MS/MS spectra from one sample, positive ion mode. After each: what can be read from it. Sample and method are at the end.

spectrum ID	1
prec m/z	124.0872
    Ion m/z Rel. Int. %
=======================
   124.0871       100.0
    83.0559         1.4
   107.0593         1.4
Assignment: Ion formula C6H10N3+; adduct and structure open. This scan alone may not settle the call. Observed at 8.3 min.

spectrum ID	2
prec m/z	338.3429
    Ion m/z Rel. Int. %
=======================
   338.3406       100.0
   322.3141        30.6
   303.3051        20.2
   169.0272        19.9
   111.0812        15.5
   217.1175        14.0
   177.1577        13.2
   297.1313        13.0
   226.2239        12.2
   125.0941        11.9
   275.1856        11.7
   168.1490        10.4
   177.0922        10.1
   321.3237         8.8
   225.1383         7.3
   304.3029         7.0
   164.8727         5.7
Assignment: Ion formula C22H44NO+; adduct and structure open. This scan alone may not settle the call. Observed at 8.3 min.

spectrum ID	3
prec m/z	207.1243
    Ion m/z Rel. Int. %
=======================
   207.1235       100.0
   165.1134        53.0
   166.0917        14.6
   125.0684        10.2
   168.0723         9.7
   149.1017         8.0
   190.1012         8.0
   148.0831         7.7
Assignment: Ion formula C10H15N4O+; adduct and structure open. This scan alone may not settle the call. Observed at 8.7 min.

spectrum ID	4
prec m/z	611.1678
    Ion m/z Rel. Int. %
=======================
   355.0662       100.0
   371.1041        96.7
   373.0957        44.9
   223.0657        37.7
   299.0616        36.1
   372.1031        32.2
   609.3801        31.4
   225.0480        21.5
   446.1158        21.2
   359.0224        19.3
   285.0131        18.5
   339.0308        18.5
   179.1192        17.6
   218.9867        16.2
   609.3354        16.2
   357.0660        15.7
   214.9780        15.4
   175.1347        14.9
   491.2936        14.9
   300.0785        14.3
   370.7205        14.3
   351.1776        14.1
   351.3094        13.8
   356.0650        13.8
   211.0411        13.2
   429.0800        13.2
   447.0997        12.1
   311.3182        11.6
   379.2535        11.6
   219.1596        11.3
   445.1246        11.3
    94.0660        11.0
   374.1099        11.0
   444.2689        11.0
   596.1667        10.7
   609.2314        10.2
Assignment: Reads as siloxane background ion. This scan alone may not settle the call. Confidence 0.93. Observed at 8.0 min.

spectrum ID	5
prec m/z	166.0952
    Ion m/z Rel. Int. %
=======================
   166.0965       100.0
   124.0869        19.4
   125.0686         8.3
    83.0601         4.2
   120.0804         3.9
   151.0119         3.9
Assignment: Small ions: 120.0804 C8H10N+, 83.0601 C4H7N2+. Possible markers: 120.0804 (phenylalanine immonium). No confident formula. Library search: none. Observed at 8.8 min.

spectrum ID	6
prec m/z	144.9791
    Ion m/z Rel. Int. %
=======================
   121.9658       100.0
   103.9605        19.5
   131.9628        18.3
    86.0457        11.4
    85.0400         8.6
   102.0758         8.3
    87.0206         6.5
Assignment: Reads as inorganic or metal-containing ion. Confidence 0.80. Observed at 8.4 min.

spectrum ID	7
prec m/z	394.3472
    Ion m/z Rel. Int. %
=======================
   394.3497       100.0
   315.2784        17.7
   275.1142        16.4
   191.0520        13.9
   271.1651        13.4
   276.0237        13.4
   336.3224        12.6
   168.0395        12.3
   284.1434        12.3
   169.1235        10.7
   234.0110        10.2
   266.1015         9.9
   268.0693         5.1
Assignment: Tentative composition C28H44N+. This scan alone may not settle the call. Much of the strong signal is not assigned to this ion. Observed at 8.8 min.

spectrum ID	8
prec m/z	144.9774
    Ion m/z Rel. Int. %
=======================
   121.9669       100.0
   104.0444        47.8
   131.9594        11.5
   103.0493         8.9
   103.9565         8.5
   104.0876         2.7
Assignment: Reads as inorganic or metal-containing ion. Confidence 0.80. Observed at 8.7 min.

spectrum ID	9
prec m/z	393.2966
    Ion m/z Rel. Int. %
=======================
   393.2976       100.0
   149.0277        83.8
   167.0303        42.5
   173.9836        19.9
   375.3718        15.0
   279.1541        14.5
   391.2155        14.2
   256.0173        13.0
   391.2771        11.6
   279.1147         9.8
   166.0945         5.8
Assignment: Ion formula C22H42NaO4+; adduct and structure open. This scan alone may not settle the call. Observed at 8.2 min.

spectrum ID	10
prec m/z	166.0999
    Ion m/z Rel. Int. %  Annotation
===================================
   166.0972       100.0 precursor
   124.0878        27.3  C6H10N3+
   150.0675         3.4
Assignment: C8H12N3O+; most likely C8H11N3O as [M+H]+. No structure assigned. Confidence 0.85. Observed at 9.1 min.

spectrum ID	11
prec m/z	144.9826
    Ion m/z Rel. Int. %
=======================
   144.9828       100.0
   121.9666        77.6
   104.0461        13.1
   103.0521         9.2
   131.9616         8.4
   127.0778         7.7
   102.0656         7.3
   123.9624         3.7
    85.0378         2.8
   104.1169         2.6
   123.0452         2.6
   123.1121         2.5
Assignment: Tentative composition C2H7ClO3P+. This scan alone may not settle the call. Observed at 9.2 min.

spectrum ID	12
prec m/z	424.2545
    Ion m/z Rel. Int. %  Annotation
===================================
   182.9788       100.0 C4H7O4S2+
   295.1007        19.9 C12H23O4S2+
   324.3200        16.8
   382.1837        14.1
   403.8567        12.4
   209.0359        12.2
   377.2272        12.2
   239.0325        10.5
   252.9035        10.5
   376.2218         9.6
   264.2442         9.0
   123.0394         8.8
   405.3339         8.4
   297.0987         7.8
   275.1909         7.6
   310.3083         7.6 C20H40NO+
   407.2297         7.5 C20H39O4S2+
   319.1834         7.3
   422.2153         7.3
   361.2013         7.1
   385.2341         6.7
   221.1067         5.7
   363.2235         5.7
   382.3128         5.5
   338.2872         4.8
   302.1695         4.2
   185.8054         4.0
   411.8649         3.1
Assignment: Tentative composition C20H42NO4S2+. Confidence 0.58. Observed at 8.1 min.
Structure candidates for C20H38O4S2 [M+NH4]+, most likely first: 0.38 CCCCC(CC)COC(=O)CSSCC(=O)OCC(CC)CCCC; 0.62 not listed

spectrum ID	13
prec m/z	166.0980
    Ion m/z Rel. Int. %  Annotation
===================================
   166.0975       100.0 precursor
   124.0860        15.1  C6H10N3+
   120.0816         4.2
   125.0970         2.9
   148.0847         2.8
   151.0083         2.6
    84.0469         2.4
   107.0591         2.3   C6H7N2+
   125.0723         2.1
   126.0568         1.5
Assignment: C8H12N3O+; most likely C8H11N3O as [M+H]+. No structure assigned. This scan alone may not settle the call. Confidence 0.76. Observed at 8.6 min.

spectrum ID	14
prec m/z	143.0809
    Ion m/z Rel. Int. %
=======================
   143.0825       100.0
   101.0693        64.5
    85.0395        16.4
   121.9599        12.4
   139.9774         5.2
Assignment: Tentative composition C6H11N2O2+. This scan alone may not settle the call. Observed at 8.5 min.

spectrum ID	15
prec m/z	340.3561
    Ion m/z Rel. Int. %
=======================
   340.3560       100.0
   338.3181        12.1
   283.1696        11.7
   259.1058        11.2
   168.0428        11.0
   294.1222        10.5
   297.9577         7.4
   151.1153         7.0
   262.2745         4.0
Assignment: Tentative composition C22H46NO+. This scan alone may not settle the call. Observed at 8.8 min.

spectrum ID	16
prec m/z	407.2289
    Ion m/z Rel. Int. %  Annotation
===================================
   182.9772       100.0 C4H7O4S2+
   136.9751        36.3
   164.9647        15.3
   109.1018        14.7    C8H13+
   183.0551        13.9
   405.1991        12.7
   405.3282        10.0
   405.3674        10.0
   337.1100         8.0
   405.2945         3.8
Assignment: C20H39O4S2+; most likely C20H38O4S2 as [M+H]+. No structure assigned. This scan alone may not settle the call. Confidence 0.70. Observed at 8.0 min.
Structure candidates for C20H38O4S2 [M+H]+, most likely first: 0.24 CCCCC(CC)COC(=O)CSSCC(=O)OCC(CC)CCCC; 0.03 octyl 2-[(2-octoxy-2-oxoethyl)disulfanyl]acetate, CCCCCCCCOC(=O)CSSCC(=O)OCCCCCCCC; 0.03 CC(C)CC(C)CCOC(=O)CSSCC(=O)OCCC(C)CC(C)C; 0.70 not listed

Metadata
Instrument: maXis
Run type: blank
Study: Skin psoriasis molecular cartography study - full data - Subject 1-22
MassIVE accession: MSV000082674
